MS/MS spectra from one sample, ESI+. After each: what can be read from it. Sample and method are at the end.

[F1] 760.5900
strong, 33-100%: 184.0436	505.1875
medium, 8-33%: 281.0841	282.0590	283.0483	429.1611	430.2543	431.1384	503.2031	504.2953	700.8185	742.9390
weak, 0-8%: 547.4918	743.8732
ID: Best ion formula, uncertain: C42H83NO8P+. This scan alone may not settle the call. It comes off at 80.0 min.

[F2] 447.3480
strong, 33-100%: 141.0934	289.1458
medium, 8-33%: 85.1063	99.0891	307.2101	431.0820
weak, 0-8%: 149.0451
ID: Best ion formula, uncertain: C28H47O4+. Some main peaks are unassigned, so the spectrum may be mixed. It comes off at 85.7 min.

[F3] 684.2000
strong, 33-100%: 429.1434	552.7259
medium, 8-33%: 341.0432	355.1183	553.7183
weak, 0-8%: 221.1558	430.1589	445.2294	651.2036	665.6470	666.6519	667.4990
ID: Reads as siloxane background ion. This scan alone may not settle the call. It comes off at 82.2 min.

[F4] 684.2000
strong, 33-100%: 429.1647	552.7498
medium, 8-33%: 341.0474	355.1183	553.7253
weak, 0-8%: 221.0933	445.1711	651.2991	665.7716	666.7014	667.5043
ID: Reads as siloxane background ion. This scan alone may not settle the call. It comes off at 83.4 min.

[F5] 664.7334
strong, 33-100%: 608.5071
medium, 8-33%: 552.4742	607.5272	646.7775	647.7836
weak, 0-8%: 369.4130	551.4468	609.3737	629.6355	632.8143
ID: Reads as inorganic or metal-containing ion. It comes off at 71.2 min.

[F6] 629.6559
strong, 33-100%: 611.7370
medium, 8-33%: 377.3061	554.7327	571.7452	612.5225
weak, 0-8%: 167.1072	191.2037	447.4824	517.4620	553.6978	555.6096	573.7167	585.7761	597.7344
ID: Best ion formula, uncertain: C44H85O+. This scan alone may not settle the call. It comes off at 68.2 min.

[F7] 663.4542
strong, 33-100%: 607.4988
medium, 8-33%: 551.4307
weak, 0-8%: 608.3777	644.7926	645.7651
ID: The ion is C42H64O4P+. This scan alone may not settle the call. Some main peaks are unassigned, so the spectrum may be mixed. It comes off at 69.0 min.

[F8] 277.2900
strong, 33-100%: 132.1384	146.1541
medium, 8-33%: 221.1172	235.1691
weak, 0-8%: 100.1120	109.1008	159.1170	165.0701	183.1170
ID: Not annotated. It comes off at 82.4 min.

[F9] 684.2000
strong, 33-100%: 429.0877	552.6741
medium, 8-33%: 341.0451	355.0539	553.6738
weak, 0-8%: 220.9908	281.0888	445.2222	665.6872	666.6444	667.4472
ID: Reads as siloxane background ion. This scan alone may not settle the call. It comes off at 85.6 min.

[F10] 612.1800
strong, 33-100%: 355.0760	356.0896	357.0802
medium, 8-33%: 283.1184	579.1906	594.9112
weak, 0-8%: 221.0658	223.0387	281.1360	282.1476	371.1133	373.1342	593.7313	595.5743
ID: Reads as siloxane background ion. This scan alone may not settle the call. It comes off at 85.1 min.

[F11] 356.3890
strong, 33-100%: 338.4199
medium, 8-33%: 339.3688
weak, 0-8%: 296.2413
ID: Best ion formula, uncertain: C23H50NO+. This scan alone may not settle the call. Some main peaks are unassigned, so the spectrum may be mixed. It comes off at 74.9 min.

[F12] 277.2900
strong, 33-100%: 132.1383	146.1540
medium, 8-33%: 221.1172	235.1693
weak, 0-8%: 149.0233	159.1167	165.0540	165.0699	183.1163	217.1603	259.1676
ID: Unassigned. It comes off at 81.2 min.

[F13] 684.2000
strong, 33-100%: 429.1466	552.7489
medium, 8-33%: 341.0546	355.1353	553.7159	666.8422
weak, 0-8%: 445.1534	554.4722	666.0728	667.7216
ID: Reads as siloxane background ion. This scan alone may not settle the call. It comes off at 80.0 min.

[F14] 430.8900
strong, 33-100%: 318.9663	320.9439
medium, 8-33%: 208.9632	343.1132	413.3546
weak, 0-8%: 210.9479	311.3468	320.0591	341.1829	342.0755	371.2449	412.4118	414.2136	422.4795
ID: Reads as inorganic or metal-containing ion. This scan alone may not settle the call. It comes off at 85.1 min.

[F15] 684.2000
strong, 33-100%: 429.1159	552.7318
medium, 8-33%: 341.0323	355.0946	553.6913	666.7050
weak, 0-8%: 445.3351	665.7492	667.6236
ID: Reads as siloxane background ion. This scan alone may not settle the call. It comes off at 86.7 min.

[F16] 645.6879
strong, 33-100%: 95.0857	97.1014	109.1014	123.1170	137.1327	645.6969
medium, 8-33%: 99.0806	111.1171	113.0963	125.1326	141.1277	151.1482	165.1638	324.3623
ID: Best ion formula, uncertain: C45H89O+. It comes off at 68.2 min.
Peak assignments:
  95.0857 C7H11+
  97.1014 C7H13+
  99.0806 C6H11O+
  109.1014 C8H13+
  111.1171 C8H15+
  113.0963 C7H13O+
  123.1170 C9H15+
  125.1326 C9H17+
  137.1327 C10H17+
  141.1277 C9H17O+
  151.1482 C11H19+
  165.1638 C12H21+
  645.6969 C45H89O+ precursor

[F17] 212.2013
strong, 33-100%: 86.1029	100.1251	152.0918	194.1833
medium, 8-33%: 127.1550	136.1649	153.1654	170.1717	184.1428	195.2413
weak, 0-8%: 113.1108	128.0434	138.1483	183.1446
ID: Best ion formula, uncertain: C13H26NO+. Some main peaks are unassigned, so the spectrum may be mixed. It comes off at 90.0 min.

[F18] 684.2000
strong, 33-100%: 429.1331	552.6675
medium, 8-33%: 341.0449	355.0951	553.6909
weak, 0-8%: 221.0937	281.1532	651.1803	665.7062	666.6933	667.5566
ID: Reads as siloxane background ion. This scan alone may not settle the call. It comes off at 84.5 min.

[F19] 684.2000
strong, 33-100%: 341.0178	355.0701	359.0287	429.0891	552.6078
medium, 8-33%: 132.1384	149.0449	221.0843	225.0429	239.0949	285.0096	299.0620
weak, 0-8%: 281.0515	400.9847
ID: Reads as siloxane background ion. It comes off at 78.2 min.

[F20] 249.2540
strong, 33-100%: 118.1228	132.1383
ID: Fragments with one fitting formula: 132.1383 C7H18NO+, 118.1228 C6H16NO+. It comes off at 74.5 min.

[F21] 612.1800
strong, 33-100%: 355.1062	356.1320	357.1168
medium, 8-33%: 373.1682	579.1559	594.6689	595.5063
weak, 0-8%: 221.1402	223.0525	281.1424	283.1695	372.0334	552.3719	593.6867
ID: Reads as siloxane background ion. This scan alone may not settle the call. It comes off at 79.5 min.

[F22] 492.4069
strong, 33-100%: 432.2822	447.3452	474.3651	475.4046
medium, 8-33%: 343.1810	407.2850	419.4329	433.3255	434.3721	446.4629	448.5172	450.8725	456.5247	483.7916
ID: Best ion formula, uncertain: C30H54NO4+. It comes off at 81.2 min.

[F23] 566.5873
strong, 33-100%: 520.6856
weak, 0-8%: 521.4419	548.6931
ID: Best ion formula, uncertain: C37H76NO2+. Some main peaks are unassigned, so the spectrum may be mixed. It comes off at 70.3 min.

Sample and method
Species: Homo sapiens
MS platform: LTQ Orbitrap Velos
Time: 24 h
Method: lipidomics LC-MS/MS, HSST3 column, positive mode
Material: primary lung fibroblasts
Treatment: icMERS-CoV infection
Data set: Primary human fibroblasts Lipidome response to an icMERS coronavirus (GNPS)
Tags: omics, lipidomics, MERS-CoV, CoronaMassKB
